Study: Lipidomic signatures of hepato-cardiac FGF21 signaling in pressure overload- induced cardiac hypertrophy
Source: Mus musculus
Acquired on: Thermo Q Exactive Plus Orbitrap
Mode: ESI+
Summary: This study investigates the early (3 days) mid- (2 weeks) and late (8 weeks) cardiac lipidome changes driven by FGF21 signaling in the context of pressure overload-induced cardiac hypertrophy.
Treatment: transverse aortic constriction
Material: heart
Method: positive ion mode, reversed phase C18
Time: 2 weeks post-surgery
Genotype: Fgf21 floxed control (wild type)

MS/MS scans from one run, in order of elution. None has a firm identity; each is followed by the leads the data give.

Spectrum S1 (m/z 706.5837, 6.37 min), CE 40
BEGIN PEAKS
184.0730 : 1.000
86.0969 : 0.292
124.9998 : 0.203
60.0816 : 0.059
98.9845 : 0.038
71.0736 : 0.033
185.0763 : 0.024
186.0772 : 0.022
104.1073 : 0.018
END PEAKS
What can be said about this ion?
Fragments with one fitting formula: 86.0969 C5H12N+, 60.0816 C3H10N+. Candidate ion formulas, none certain: C38H81N3O6P+, score 0.25. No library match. The spectrum may be mixed.

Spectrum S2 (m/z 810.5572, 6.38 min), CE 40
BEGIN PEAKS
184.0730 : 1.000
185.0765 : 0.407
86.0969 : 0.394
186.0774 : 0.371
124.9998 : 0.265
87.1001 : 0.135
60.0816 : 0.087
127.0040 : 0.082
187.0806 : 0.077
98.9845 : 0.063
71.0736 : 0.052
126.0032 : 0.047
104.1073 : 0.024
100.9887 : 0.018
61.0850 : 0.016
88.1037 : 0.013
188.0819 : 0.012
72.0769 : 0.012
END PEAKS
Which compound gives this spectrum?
Tentative composition C45H81NO9P+. The spectrum may be mixed.
Fragment ions: 60.0816 = C3H10N+ | 86.0969 = C5H12N+ | 98.9845 = H4O4P+ | 124.9998 = C2H6O4P+ | 186.0774 = C8H12NO4+

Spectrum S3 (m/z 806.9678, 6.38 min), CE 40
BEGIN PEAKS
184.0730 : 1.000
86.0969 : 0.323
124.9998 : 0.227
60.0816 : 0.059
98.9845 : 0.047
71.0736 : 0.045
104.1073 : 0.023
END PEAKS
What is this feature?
Fragments with one fitting formula: 86.0969 C5H12N+, 60.0816 C3H10N+. Formula: undetermined. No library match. The spectrum may be mixed.

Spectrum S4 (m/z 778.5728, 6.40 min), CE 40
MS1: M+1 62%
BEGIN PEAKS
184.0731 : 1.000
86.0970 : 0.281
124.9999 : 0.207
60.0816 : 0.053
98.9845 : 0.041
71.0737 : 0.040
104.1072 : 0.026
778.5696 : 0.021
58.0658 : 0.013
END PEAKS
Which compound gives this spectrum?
Tentative composition C45H81NO7P+. Estimated probability 0.81.
Fragment ions: 60.0816 = C3H10N+ | 86.0970 = C5H12N+ | 98.9845 = H4O4P+ | 124.9999 = C2H6O4P+ | 778.5696 = C45H81NO7P+ precursor

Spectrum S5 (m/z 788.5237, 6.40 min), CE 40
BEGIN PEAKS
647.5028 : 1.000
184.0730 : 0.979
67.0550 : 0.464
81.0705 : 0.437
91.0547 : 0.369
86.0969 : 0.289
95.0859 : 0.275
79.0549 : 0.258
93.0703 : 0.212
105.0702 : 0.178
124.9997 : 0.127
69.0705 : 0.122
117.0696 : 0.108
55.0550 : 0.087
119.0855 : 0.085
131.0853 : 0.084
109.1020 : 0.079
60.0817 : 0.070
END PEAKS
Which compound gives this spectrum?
Composition C45H75NO8P+; not identified further. Class: Glycerophospholipids. Estimated probability 1.00.
Fragment ions: 55.0550 = C4H7+ | 60.0817 = C3H10N+ | 67.0550 = C5H7+ | 69.0705 = C5H9+ | 79.0549 = C6H7+ | 81.0705 = C6H9+ | 86.0969 = C5H12N+ | 91.0547 = C7H7+ | 93.0703 = C7H9+ | 95.0859 = C7H11+ | 105.0702 = C8H9+ | 109.1020 = C8H13+ | 117.0696 = C9H9+ | 119.0855 = C9H11+ | 124.9997 = C2H6O4P+ | 131.0853 = C10H11+

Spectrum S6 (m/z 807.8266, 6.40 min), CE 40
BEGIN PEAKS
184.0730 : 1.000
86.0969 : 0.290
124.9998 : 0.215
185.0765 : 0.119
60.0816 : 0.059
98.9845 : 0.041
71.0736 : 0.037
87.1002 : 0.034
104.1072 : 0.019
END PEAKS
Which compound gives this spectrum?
Fragments with one fitting formula: 86.0969 C5H12N+, 60.0816 C3H10N+. Formula: undetermined. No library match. The spectrum may be mixed.

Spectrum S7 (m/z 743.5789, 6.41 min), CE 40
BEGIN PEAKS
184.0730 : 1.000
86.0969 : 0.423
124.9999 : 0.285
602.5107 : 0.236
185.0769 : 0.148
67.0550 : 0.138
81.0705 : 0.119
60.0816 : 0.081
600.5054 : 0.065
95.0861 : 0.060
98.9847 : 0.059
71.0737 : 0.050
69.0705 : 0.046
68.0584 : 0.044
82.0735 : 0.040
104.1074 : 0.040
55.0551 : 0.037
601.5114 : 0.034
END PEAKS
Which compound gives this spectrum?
A weak lead: PC O-34:3, C42H80NO7P, [M+H]+. The selected precursor is its M+1 isotope peak. Estimated probability 0.67. The spectrum may be mixed.

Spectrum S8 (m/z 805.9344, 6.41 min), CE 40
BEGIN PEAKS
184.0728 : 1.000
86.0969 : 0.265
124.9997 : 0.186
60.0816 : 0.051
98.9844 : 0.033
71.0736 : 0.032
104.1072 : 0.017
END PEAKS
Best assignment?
Fragments with one fitting formula: 86.0969 C5H12N+, 60.0816 C3H10N+. Formula: undetermined. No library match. The spectrum may be mixed.
